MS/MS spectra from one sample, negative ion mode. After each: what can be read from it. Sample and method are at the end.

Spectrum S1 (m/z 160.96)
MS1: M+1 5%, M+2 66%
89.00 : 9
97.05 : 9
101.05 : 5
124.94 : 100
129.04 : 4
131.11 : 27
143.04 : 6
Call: Tentative composition C6H3Cl2O-. This scan alone may not settle the call. tR 2569 s. CE 35.

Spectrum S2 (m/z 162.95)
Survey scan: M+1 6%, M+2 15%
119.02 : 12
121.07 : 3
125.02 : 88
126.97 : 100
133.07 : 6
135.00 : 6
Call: Tentative composition C6H3Cl2O-. The selected precursor is its M+2 isotope peak. tR 2547 s. CE 35.

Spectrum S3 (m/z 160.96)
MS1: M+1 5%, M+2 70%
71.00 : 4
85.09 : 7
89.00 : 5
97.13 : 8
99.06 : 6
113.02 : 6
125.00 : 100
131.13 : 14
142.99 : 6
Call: Tentative composition C6H3Cl2O-. Possibly formed in the source. tR 2580 s. CE 35.

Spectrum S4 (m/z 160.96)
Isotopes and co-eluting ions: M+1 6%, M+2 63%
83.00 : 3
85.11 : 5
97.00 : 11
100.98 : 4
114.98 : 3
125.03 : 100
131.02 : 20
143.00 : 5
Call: Tentative composition C6H3Cl2O-. This scan alone may not settle the call. tR 2562 s. CE 35.

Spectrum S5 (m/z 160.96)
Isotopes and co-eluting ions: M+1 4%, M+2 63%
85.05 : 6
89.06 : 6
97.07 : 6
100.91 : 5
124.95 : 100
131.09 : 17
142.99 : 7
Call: Tentative composition C6H3Cl2O-. Possibly formed in the source. tR 2571 s. CE 35.

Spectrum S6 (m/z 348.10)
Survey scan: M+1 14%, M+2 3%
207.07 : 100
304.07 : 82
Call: [M-H]- of C16H19N3O4S; a weak lead is Ampicillin, CC1(C)SC2C(NC(=O)C(N)c3ccccc3)C(=O)N2C1C(=O)O or something close to it. This scan alone may not settle the call. Confidence 0.56. tR 2571 s. CE 35.
Structure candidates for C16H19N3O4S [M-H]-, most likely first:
56% Ampicillin, CC1(C)SC2C(NC(=O)C(N)c3ccccc3)C(=O)N2C1C(=O)O
6% CC1(C)SC2CN(NC(=O)Cc3ccccc3)C(=O)N2C1C(=O)O
6% Penicillin T, CC1(C)SC2C(NC(=O)Cc3ccc(N)cc3)C(=O)N2C1C(=O)O
4% cephradine, CC1=C(C(=O)O)N2C(=O)C(NC(=O)C(N)C3=CCC=CC3)C2SC1
28% none of these

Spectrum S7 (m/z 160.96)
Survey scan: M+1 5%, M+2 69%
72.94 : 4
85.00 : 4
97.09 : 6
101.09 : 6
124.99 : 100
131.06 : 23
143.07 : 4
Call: Tentative composition C6H3Cl2O-. Possibly formed in the source. tR 2578 s. CE 35.

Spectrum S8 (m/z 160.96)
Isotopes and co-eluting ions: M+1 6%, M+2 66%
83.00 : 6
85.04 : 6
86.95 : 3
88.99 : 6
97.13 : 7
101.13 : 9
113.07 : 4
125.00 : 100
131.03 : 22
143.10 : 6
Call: Tentative composition C6H3Cl2O-. This scan alone may not settle the call. tR 2550 s. CE 35.

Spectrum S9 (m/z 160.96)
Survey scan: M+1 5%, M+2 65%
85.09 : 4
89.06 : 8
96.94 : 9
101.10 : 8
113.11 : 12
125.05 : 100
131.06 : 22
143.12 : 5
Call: Tentative composition C6H3Cl2O-. This scan alone may not settle the call. tR 2557 s. CE 35.

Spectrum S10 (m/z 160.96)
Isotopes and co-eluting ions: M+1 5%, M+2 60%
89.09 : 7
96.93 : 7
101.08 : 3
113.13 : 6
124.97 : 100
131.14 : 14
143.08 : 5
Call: Tentative composition C6H3Cl2O-. Possibly formed in the source. tR 2582 s. CE 35.

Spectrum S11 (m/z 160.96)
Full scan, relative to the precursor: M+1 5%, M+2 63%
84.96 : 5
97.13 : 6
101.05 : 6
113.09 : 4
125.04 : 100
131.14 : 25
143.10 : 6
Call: Tentative composition C6H3Cl2O-. This scan alone may not settle the call. tR 2568 s. CE 35.

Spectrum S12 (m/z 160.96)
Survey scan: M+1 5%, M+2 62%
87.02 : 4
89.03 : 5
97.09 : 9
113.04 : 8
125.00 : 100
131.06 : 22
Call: Tentative composition C6H3Cl2O-. This scan alone may not settle the call. tR 2555 s. CE 35.

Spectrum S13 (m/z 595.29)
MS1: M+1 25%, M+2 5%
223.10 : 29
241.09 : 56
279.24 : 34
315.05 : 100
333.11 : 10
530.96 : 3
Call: Tentative composition C27H48O12P-. tR 2556 s. CE 35.

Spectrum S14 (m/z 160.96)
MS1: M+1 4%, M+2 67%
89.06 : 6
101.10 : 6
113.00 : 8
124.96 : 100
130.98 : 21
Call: Tentative composition C6H3Cl2O-. This scan alone may not settle the call. tR 2559 s. CE 35.

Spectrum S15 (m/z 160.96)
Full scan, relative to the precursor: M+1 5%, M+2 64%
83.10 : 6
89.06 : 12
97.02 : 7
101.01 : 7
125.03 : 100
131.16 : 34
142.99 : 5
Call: Tentative composition C6H3Cl2O-. Possibly formed in the source. tR 2545 s. CE 35.

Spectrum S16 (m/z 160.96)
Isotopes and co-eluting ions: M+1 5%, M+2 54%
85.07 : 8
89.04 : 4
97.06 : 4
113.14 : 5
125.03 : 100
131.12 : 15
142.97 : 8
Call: Tentative composition C6H3Cl2O-. This scan alone may not settle the call. tR 2561 s. CE 35.

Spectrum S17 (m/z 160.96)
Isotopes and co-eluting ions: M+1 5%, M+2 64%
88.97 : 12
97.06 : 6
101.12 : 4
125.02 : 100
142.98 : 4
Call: Tentative composition C6H3Cl2O-. Possibly formed in the source. tR 2576 s. CE 35.

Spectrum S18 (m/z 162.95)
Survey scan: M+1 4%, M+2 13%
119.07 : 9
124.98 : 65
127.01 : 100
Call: Tentative composition C6H3Cl2O-. The selected precursor is its M+2 isotope peak. tR 2570 s. CE 35.

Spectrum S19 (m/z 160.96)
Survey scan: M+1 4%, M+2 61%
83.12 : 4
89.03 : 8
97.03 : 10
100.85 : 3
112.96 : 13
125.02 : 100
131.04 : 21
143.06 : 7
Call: Tentative composition C6H3Cl2O-. This scan alone may not settle the call. tR 2548 s. CE 35.

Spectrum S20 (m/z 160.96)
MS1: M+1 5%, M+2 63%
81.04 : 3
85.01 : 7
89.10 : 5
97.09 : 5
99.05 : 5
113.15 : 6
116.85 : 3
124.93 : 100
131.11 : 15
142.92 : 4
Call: Tentative composition C6H3Cl2O-. This scan alone may not settle the call. tR 2564 s. CE 35.

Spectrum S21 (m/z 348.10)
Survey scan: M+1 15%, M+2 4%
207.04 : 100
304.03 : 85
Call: [M-H]- of C16H19N3O4S; a weak lead is Ampicillin, CC1(C)SC2C(NC(=O)C(N)c3ccccc3)C(=O)N2C1C(=O)O or something close to it. This scan alone may not settle the call. Confidence 0.56. tR 2578 s. CE 35.
Structure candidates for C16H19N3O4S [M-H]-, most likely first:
56% Ampicillin, CC1(C)SC2C(NC(=O)C(N)c3ccccc3)C(=O)N2C1C(=O)O
6% CC1(C)SC2CN(NC(=O)Cc3ccccc3)C(=O)N2C1C(=O)O
6% Penicillin T, CC1(C)SC2C(NC(=O)Cc3ccc(N)cc3)C(=O)N2C1C(=O)O
4% cephradine, CC1=C(C(=O)O)N2C(=O)C(NC(=O)C(N)C3=CCC=CC3)C2SC1
28% none of these

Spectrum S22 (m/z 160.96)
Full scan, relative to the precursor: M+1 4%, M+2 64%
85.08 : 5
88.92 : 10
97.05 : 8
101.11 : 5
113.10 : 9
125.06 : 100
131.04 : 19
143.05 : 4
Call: Tentative composition C6H3Cl2O-. Possibly formed in the source. tR 2543 s. CE 35.

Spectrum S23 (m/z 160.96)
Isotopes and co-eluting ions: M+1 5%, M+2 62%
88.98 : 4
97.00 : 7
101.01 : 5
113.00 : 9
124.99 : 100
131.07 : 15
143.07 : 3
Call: Tentative composition C6H3Cl2O-. This scan alone may not settle the call. tR 2566 s. CE 35.

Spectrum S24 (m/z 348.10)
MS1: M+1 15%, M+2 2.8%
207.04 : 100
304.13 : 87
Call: [M-H]- of C16H19N3O4S; a weak lead is Ampicillin, CC1(C)SC2C(NC(=O)C(N)c3ccccc3)C(=O)N2C1C(=O)O or something close to it. This scan alone may not settle the call. Confidence 0.56. tR 2581 s. CE 35.
Structure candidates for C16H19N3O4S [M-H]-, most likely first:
56% Ampicillin, CC1(C)SC2C(NC(=O)C(N)c3ccccc3)C(=O)N2C1C(=O)O
6% CC1(C)SC2CN(NC(=O)Cc3ccccc3)C(=O)N2C1C(=O)O
6% Penicillin T, CC1(C)SC2C(NC(=O)Cc3ccc(N)cc3)C(=O)N2C1C(=O)O
4% cephradine, CC1=C(C(=O)O)N2C(=O)C(NC(=O)C(N)C3=CCC=CC3)C2SC1
28% none of these

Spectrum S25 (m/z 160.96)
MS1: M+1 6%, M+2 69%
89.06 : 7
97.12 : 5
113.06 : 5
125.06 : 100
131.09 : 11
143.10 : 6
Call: Tentative composition C6H3Cl2O-. This scan alone may not settle the call. tR 2552 s. CE 35.

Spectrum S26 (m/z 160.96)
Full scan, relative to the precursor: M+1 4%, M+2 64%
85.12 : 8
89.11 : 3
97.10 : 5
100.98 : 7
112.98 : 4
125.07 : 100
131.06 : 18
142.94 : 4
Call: Ion formula C6H3Cl2O-; adduct and structure open. Possibly formed in the source. tR 2573 s. CE 35.

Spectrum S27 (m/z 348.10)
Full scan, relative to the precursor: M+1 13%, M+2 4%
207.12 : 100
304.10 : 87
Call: Tentative composition C16H18N3O4S-. This scan alone may not settle the call. tR 2557 s. CE 35.

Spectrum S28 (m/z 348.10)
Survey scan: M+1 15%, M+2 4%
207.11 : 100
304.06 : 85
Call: [M-H]- of C16H19N3O4S; a weak lead is Ampicillin, CC1(C)SC2C(NC(=O)C(N)c3ccccc3)C(=O)N2C1C(=O)O or something close to it. This scan alone may not settle the call. Confidence 0.56. tR 2580 s. CE 35.
Structure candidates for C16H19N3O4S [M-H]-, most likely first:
56% Ampicillin, CC1(C)SC2C(NC(=O)C(N)c3ccccc3)C(=O)N2C1C(=O)O
6% CC1(C)SC2CN(NC(=O)Cc3ccccc3)C(=O)N2C1C(=O)O
6% Penicillin T, CC1(C)SC2C(NC(=O)Cc3ccc(N)cc3)C(=O)N2C1C(=O)O
4% cephradine, CC1=C(C(=O)O)N2C(=O)C(NC(=O)C(N)C3=CCC=CC3)C2SC1
28% none of these

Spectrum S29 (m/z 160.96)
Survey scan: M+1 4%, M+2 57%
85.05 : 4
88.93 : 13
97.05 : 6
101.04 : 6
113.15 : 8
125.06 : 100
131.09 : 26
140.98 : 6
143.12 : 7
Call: Tentative composition C6H3Cl2O-. This scan alone may not settle the call. tR 2546 s. CE 35.

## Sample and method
Listed for the study as a whole: Jatropha curcas, blank sample
Acquired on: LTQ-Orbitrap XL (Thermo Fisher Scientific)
Sample: isolate: KDRI2022_SE15_JC0004; tissue: fruit; dev stage: stage 4; organism: Jatropha curcas
Dataset: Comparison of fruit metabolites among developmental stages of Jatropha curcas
